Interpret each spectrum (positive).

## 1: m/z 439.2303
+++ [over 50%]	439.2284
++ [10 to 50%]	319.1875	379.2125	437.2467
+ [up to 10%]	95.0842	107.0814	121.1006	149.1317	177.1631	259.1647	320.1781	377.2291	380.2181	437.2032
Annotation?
Likely formula C21H36O8 ([M+Na]+, ion C21H36NaO8+). Class: Carboxylic acids and derivatives. (p = 0.90). It comes off at 5.8 min.
Assigned peaks: 95.0842 = C7H11+; 121.1006 = C9H13+; 149.1317 = C11H17+; 177.1631 = C13H21+; 259.1647 = C15H24NaO2+ (loss of C6H12O6); 377.2291 = C20H34NaO5+ (loss of CH2O3); 439.2284 = C21H36NaO8+ precursor

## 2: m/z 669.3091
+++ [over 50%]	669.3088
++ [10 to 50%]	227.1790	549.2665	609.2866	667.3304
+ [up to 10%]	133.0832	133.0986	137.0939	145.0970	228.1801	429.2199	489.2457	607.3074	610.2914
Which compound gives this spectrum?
Ion formula probably C31H50NaO14+. (p = 0.71). It comes off at 5.8 min.
Assigned peaks: 227.1790 = C17H23+; 429.2199 = C23H34NaO6+; 489.2457 = C25H38NaO8+ (loss of C6H12O6); 607.3074 = C30H48NaO11+ (loss of CH2O3); 669.3088 = C31H50NaO14+ precursor

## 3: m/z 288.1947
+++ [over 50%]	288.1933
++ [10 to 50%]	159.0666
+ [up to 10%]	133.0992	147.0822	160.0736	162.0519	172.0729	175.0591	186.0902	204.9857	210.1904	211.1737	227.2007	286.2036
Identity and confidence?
Ion formula C18H26NO2+; adduct and structure open. This scan alone may not settle the call. (p = 0.96). It comes off at 5.5 min.
Assigned peaks: 133.0992 = C10H13+ (loss of C8H13NO2); 160.0736 = C10H10NO+ (loss of C8H16O); 172.0729 = C11H10NO+ (loss of C7H16O); 186.0902 = C12H12NO+ (loss of C6H14O); 288.1933 = C18H26NO2+ precursor

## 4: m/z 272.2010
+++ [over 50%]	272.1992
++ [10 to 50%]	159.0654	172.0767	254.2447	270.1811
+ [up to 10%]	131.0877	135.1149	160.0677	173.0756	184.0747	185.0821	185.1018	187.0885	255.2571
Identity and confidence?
Ion formula C18H26NO+; adduct and structure open. This scan alone may not settle the call. It comes off at 5.4 min.

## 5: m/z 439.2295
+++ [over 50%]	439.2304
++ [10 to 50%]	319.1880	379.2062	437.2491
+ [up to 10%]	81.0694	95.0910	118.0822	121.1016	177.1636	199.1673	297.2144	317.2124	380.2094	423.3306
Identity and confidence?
Ion formula probably C21H36NaO8+. This scan alone may not settle the call. (p = 0.88). It comes off at 5.8 min.
Assigned peaks: 81.0694 = C6H9+; 121.1016 = C9H13+; 177.1636 = C13H21+; 199.1673 = C12H23O2+; 297.2144 = C19H30NaO+ (loss of C2H6O7); 379.2062 = C19H32NaO6+ (loss of C2H4O2); 439.2304 = C21H36NaO8+ precursor

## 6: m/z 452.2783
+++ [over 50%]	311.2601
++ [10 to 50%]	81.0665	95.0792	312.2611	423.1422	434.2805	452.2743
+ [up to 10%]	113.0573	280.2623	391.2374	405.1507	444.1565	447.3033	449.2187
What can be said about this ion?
Ion formula C21H43NO7P+; adduct and structure open. This scan alone may not settle the call. It comes off at 5.5 min.

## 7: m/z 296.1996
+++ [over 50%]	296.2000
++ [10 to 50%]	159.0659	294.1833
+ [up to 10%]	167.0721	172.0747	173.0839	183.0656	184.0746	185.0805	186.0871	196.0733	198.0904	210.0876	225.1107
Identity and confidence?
Tentative formulas, best first: C20H26NO+ (69% of fragment height). The first would be C20H25NO as [M+H]+. If C20H26NO+: assigned ions: 198.0904 C13H12NO+, 196.0733 C13H10NO+, 184.0746 C12H10NO+, 172.0747 C11H10NO+. It comes off at 5.4 min.

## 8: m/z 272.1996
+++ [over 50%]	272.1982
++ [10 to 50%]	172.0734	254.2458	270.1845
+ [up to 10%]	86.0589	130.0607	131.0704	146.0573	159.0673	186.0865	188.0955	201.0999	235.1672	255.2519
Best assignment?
Likely formula C18H25NO ([M+H]+, ion C18H26NO+). It comes off at 5.4 min.

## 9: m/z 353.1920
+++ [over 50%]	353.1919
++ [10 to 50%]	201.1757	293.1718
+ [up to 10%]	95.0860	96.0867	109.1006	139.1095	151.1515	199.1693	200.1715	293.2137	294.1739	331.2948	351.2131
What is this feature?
Ion formula C17H30NaO6+; adduct and structure open. This scan alone may not settle the call. It comes off at 5.7 min.

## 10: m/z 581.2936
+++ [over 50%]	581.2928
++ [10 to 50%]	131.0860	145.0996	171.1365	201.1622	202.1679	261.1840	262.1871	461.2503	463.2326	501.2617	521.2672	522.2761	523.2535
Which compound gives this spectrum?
Ion formula probably C30H45O11+. (p = 0.56). It comes off at 5.6 min.
Assigned peaks: 131.0860 = C10H11+; 145.0996 = C11H13+; 171.1365 = C10H19O2+; 201.1622 = C15H21+; 261.1840 = C17H25O2+; 461.2503 = C26H37O7+ (loss of C4H8O4); 463.2326 = C25H35O8+ (loss of C5H10O3); 501.2617 = C25H41O10+ (loss of C5H4O); 521.2672 = C28H41O9+ (loss of C2H4O2); 523.2535 = C27H39O10+ (loss of C3H6O)

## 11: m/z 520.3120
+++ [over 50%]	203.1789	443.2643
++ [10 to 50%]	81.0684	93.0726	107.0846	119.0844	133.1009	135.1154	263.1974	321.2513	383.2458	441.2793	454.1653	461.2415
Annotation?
Ion formula probably C25H46NO10+. This scan alone may not settle the call. (p = 0.80). It comes off at 5.9 min.
Assigned peaks: 81.0684 = C6H9+; 107.0846 = C8H11+; 119.0844 = C9H11+; 133.1009 = C10H13+; 135.1154 = C10H15+; 203.1789 = C15H23+; 263.1974 = C17H27O2+; 441.2793 = C24H41O7+ (loss of CH5NO3); 443.2643 = C23H39O8+ (loss of C2H7NO2)

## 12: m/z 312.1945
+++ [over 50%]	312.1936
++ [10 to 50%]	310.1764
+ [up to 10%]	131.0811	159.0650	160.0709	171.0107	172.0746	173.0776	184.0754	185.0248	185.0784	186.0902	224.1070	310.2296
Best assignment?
Ion formula probably C20H26NO2+. It comes off at 5.4 min.

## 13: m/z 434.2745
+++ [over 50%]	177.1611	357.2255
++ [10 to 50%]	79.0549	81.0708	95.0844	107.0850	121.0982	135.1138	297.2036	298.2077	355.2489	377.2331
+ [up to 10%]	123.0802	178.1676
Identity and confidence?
Likely formula C21H36O8 ([M+NH4]+, ion C21H40NO8+). This scan alone may not settle the call. (p = 0.92). It comes off at 5.8 min.
Candidates for C21H36O8 [M+NH4]+, with the chance of each: 0.18 [7-acetyloxy-4,4-bis(3-acetyloxypropyl)heptyl] acetate, CC(=O)OCCCC(CCCOC(C)=O)(CCCOC(C)=O)CCCOC(C)=O; 0.03 [(2S,3S,4R)-2,3,4-triacetyloxytridecyl] acetate, CCCCCCCCCC(OC(C)=O)C(OC(C)=O)C(COC(C)=O)OC(C)=O; 0.79 other
Assigned peaks: 79.0549 = C6H7+; 95.0844 = C7H11+; 107.0850 = C8H11+; 123.0802 = C8H11O+; 177.1611 = C13H21+; 297.2036 = C17H29O4+ (loss of C4H11NO4); 357.2255 = C19H33O6+ (loss of C2H7NO2)

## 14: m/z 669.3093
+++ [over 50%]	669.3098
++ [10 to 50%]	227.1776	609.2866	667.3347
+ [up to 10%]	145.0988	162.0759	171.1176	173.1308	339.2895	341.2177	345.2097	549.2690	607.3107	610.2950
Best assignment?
Ion formula probably C31H50NaO14+. (p = 0.71). It comes off at 5.8 min.
Assigned peaks: 173.1308 = C13H17+; 227.1776 = C17H23+; 339.2895 = C21H39O3+; 549.2690 = C29H41O10+ (loss of C2H9NaO4); 669.3098 = C31H50NaO14+ precursor

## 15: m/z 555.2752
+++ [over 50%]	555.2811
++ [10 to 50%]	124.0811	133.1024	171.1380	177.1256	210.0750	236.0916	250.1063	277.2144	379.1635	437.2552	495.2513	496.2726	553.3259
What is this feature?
Precursor loses C2H4O2 to 495.2513. Low-mass fragments fit 171.1380 C10H19O2+. It comes off at 5.8 min.

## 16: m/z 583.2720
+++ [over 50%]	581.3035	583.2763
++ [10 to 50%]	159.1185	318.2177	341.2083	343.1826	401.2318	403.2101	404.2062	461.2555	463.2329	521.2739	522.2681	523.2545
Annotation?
Precursor loses C6H12O6 to 403.2101. It comes off at 5.6 min.

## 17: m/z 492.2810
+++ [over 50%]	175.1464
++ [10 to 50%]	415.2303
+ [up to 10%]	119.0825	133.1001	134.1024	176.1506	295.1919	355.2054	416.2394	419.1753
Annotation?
Likely formula C23H38O10 ([M+NH4]+, ion C23H42NO10+). Class: Carboxylic acids and derivatives. (p = 0.83). It comes off at 5.5 min.
Candidates for C23H38O10 [M+NH4]+, with the chance of each: 0.09 (4,6,7,9-tetraacetyloxy-5-propyldecan-2-yl) acetate, CCCC(C(CC(C)OC(C)=O)OC(C)=O)C(OC(C)=O)C(CC(C)OC(C)=O)OC(C)=O; 0.05 CCCC(CC(CC(CC(CC(C)OC(C)=O)OC(C)=O)OC(C)=O)OC(C)=O)OC(C)=O (in silico); 0.86 other
Assigned peaks: 133.1001 = C10H13+; 175.1464 = C13H19+; 415.2303 = C21H35O8+ (loss of C2H7NO2)

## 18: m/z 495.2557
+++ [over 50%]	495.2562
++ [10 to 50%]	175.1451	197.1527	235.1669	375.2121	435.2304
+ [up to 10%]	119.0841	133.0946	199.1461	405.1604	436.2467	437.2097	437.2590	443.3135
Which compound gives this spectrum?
Ion formula probably C24H40NaO9+. This scan alone may not settle the call. (p = 0.80). It comes off at 5.4 min.
Assigned peaks: 119.0841 = C9H11+; 197.1527 = C12H21O2+; 199.1461 = C15H19+; 435.2304 = C22H36NaO7+ (loss of C2H4O2); 495.2562 = C24H40NaO9+ precursor

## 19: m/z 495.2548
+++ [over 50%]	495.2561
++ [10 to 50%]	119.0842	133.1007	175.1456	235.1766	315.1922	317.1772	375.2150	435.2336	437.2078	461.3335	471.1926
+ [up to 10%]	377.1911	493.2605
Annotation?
Ion formula probably C24H40NaO9+. This scan alone may not settle the call. (p = 0.80). It comes off at 5.4 min.
Assigned peaks: 119.0842 = C9H11+; 133.1007 = C10H13+; 315.1922 = C18H28NaO3+ (loss of C6H12O6); 375.2150 = C22H31O5+ (loss of C2H9NaO4); 437.2078 = C21H34NaO8+ (loss of C3H6O); 495.2561 = C24H40NaO9+ precursor

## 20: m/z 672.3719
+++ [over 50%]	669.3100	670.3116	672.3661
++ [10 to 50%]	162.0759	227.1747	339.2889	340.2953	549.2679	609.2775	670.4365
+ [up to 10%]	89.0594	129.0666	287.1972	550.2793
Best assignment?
Low-mass fragments fit 89.0594 C4H9O2+. It comes off at 5.8 min.

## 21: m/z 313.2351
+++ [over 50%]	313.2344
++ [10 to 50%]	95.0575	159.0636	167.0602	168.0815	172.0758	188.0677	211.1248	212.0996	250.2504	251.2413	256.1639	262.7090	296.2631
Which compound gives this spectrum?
Ion formula probably C18H33O4+. This scan alone may not settle the call. Some main peaks are unassigned, so the spectrum may be mixed. It comes off at 5.9 min.

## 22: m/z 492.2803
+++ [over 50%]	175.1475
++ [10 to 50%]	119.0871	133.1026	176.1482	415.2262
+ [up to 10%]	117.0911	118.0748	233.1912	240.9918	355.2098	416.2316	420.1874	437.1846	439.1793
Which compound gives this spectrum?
Likely formula C23H38O10 ([M+NH4]+, ion C23H42NO10+). This scan alone may not settle the call. (p = 0.87). It comes off at 5.5 min.
Assigned peaks: 117.0911 = C6H13O2+; 175.1475 = C13H19+; 355.2098 = C19H31O6+ (loss of C4H11NO4); 415.2262 = C21H35O8+ (loss of C2H7NO2)

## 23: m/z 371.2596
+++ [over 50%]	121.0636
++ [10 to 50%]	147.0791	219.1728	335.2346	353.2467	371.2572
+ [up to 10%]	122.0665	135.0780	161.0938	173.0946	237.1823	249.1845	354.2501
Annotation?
[M+H]+ of C24H34O3; best candidate, uncertain: 3-Oxochola-1,4-dien-24-oic Acid, CC(CCC(=O)O)C1CCC2C3CCC4=CC(=O)C=CC4(C)C3CCC12C. (p = 0.62). It comes off at 5.8 min.
Candidates for C24H34O3 [M+H]+, with the chance of each: 0.62 3-Oxochola-1,4-dien-24-oic Acid, CC(CCC(=O)O)C1CCC2C3CCC4=CC(=O)C=CC4(C)C3CCC12C; 0.38 other
Assigned peaks: 121.0636 = C8H9O+; 135.0780 = C9H11O+; 147.0791 = C10H11O+; 161.0938 = C11H13O+; 173.0946 = C12H13O+ (loss of C12H22O2); 219.1728 = C15H23O+ (loss of C9H12O2); 237.1823 = C15H25O2+ (loss of C9H10O); 249.1845 = C16H25O2+ (loss of C8H10O); 335.2346 = C24H31O+ (loss of 2 H2O); 353.2467 = C24H33O2+ (loss of H2O); 371.2572 = C24H35O3+ precursor

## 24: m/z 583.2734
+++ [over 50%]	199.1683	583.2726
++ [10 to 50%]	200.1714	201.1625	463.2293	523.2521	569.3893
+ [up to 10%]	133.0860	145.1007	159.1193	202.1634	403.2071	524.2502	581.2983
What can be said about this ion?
Ion formula probably C27H44NaO12+. (p = 0.58). It comes off at 5.7 min.
Assigned peaks: 133.0860 = C6H13O3+; 145.1007 = C11H13+; 199.1683 = C12H23O2+; 201.1625 = C15H21+; 403.2071 = C21H32NaO6+ (loss of C6H12O6); 523.2521 = C27H39O10+ (loss of H5NaO2); 583.2726 = C27H44NaO12+ precursor

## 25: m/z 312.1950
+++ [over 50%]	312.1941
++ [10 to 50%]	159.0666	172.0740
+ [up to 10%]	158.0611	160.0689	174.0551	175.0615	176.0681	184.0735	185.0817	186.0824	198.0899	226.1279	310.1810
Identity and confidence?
Likely formula C20H25NO2 ([M+H]+, ion C20H26NO2+). (p = 0.84). It comes off at 5.5 min.
Candidates for C20H25NO2 [M+H]+, with the chance of each: 0.10 CJ-13, CC(C)=CCCC(C)=CC(O)c1cc(=O)c2ccccc2n1C; 0.07 CCCC=CCC=CCCCc1cc(=O)c2ccccc2n1O (in silico); 0.83 other
Assigned peaks: 172.0740 = C11H10NO+ (loss of C9H16O); 174.0551 = C10H8NO2+ (loss of C10H18); 176.0681 = C10H10NO2+ (loss of C10H16); 184.0735 = C12H10NO+ (loss of C8H16O); 198.0899 = C13H12NO+ (loss of C7H14O); 312.1941 = C20H26NO2+ precursor

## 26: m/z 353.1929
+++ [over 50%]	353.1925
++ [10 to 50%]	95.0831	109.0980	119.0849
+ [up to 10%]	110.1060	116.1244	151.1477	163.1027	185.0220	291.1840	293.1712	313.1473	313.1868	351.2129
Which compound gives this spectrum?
Ion formula C17H30NaO6+; adduct and structure open. This scan alone may not settle the call. It comes off at 5.6 min.

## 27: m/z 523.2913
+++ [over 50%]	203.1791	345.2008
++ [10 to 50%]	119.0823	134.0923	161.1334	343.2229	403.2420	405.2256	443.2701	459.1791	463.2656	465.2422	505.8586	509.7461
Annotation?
Ion formula probably C28H43O9+. This scan alone may not settle the call. It comes off at 5.8 min.

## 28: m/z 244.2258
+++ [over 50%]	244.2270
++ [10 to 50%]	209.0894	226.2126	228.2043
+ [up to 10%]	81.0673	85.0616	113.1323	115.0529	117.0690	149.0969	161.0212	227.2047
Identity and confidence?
Ion formula probably C14H30NO2+. It comes off at 5.4 min.

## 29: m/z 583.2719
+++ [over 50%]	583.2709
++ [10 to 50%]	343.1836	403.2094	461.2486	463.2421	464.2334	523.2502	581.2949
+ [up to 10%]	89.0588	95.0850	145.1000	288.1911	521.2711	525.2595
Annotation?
Ion formula probably C27H44NaO12+. This scan alone may not settle the call. (p = 0.79). It comes off at 5.6 min.
Assigned peaks: 89.0588 = C4H9O2+; 95.0850 = C7H11+; 145.1000 = C11H13+; 343.1836 = C19H28NaO4+; 403.2094 = C21H32NaO6+ (loss of C6H12O6); 521.2711 = C26H42NaO9+ (loss of CH2O3); 525.2595 = C25H42NaO10+ (loss of C2H2O2); 583.2709 = C27H44NaO12+ precursor

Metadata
Organism or sample type: Homo sapiens
Instrument: maXis
Study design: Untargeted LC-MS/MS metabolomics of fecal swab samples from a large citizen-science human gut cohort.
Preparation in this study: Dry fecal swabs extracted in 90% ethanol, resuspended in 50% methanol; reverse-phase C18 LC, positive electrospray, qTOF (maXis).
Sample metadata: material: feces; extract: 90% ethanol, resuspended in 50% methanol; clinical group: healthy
Study: AmericanGut3K dataset
MassIVE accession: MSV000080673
